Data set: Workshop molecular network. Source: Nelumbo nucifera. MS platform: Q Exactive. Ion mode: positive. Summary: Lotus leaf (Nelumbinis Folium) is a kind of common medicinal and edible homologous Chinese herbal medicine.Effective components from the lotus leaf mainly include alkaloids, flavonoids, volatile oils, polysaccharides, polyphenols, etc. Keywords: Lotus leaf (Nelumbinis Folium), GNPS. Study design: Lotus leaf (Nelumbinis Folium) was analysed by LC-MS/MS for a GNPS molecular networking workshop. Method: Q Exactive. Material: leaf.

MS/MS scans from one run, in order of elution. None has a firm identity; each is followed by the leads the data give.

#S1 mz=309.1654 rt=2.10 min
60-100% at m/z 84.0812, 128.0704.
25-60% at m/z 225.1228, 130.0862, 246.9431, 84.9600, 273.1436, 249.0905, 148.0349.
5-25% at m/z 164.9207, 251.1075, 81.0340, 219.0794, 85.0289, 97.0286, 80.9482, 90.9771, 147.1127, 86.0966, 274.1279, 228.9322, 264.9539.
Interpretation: C12H25N2O7+; most likely C12H24N2O7 as [M+H]+. No structure assigned. Estimated probability 0.89.
Candidates for C12H24N2O7 [M+H]+, with the chance of each: fructosyl-lysine, NC(CCCCNCC(=O)C(O)C(O)C(O)CO)C(=O)O 0.34; NC(CCCCNCC1(O)OCC(O)C(O)C1O)C(=O)O 0.04; NCCCCC(N)C(=O)OCC(=O)C(O)C(O)C(O)CO 0.04; something else 0.58
Peaks: 81.0340 C5H5O+; 84.0812 C5H10N+; 85.0289 C4H5O2+; 86.0966 C5H12N+; 97.0286 C5H5O2+; 128.0704 C6H10NO2+; 130.0862 C6H12NO2+; 147.1127 C6H15N2O2+; 225.1228 C11H17N2O3+ (loss of CH8O4); 274.1279 C12H20NO6+ (loss of H2O + NH3)

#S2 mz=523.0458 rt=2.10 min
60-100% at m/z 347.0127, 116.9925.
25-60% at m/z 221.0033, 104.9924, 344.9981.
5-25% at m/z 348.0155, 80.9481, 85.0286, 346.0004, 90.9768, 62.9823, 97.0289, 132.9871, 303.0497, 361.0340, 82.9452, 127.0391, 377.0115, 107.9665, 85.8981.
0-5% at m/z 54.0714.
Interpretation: By mass alone: 127.0391 C6H7O3+, 97.0289 C5H5O2+, 85.0286 C4H5O2+.

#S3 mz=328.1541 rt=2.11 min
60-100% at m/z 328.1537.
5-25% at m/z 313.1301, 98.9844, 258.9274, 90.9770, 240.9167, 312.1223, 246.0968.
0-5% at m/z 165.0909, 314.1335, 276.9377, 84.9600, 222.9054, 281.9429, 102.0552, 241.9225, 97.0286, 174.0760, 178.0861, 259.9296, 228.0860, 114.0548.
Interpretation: Tentative composition C19H22NO4+.

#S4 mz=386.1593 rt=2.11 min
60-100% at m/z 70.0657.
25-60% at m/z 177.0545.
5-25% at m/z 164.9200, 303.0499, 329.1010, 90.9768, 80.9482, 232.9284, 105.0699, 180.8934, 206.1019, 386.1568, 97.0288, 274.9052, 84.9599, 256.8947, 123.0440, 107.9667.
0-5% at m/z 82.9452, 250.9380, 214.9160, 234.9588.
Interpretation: By mass alone: 123.0440 C7H7O2+, 105.0699 C8H9+, 97.0288 C5H5O2+.

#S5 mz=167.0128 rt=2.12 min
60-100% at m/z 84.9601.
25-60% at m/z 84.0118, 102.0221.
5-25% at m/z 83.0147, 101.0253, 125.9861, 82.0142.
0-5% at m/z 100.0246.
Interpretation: Probably not a sample metabolite as such: calcium adduct ion, CaC5H7N2O2+. Estimated probability 0.61.

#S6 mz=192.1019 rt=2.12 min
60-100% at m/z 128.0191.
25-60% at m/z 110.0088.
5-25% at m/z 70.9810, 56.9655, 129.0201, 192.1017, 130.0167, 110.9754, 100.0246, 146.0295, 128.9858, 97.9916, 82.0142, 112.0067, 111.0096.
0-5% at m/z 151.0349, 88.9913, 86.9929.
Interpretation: Tentative composition C11H14NO2+. May be an in-source fragment. Some main peaks are unassigned, so the spectrum may be mixed.

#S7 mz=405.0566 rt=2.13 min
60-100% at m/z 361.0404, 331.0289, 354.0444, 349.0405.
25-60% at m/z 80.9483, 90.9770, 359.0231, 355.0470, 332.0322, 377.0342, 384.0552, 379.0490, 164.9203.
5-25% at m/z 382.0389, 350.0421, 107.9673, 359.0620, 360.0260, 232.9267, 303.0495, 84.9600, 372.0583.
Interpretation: Not annotated.

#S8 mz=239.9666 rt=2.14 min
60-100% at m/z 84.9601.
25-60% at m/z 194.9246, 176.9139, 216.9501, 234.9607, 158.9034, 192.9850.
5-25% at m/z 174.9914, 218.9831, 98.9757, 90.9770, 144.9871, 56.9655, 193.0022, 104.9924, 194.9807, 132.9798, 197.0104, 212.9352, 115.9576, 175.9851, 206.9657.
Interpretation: Likely inorganic or metal-containing ion. Estimated probability 0.65.

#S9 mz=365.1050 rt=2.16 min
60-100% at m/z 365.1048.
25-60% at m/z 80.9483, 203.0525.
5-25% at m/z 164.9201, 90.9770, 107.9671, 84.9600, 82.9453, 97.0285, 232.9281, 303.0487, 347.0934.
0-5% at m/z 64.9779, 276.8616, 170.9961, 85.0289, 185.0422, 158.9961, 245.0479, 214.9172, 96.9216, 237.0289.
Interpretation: Tentative composition C12H22NaO11+.

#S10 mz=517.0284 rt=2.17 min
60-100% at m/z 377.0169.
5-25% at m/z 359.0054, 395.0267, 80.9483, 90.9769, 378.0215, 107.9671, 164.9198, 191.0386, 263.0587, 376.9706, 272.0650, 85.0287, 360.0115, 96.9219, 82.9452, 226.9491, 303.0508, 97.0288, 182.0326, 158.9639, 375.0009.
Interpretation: By mass alone: 97.0288 C5H5O2+, 85.0287 C4H5O2+.

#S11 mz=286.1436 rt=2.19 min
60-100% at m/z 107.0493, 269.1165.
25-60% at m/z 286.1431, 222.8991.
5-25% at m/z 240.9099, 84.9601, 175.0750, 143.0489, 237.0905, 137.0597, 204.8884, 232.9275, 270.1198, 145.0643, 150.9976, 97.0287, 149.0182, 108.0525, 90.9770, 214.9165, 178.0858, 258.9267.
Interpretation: Composition C17H20NO3+; not identified further.

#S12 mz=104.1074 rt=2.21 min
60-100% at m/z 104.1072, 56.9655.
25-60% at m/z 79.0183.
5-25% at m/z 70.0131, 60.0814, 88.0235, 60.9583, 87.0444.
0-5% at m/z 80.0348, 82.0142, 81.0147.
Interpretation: Tentative composition C5H14NO+. Some main peaks are unassigned, so the spectrum may be mixed.

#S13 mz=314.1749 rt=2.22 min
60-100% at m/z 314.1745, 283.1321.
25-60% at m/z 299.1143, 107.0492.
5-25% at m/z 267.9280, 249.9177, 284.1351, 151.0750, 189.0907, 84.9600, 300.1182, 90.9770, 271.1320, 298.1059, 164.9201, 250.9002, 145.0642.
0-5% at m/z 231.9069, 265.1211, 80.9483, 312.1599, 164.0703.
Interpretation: Composition C19H24NO3+; not identified further.

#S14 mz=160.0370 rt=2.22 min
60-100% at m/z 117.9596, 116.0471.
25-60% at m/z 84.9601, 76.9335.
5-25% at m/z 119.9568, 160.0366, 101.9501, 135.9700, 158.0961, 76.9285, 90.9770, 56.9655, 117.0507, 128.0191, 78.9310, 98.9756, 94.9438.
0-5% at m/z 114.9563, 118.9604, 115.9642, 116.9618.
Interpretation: Neutral losses: CO2 to 116.0471.

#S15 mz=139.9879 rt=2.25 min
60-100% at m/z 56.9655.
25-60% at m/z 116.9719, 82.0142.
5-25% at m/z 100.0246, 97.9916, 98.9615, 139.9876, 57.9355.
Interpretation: Likely inorganic or metal-containing ion. Estimated probability 0.80.
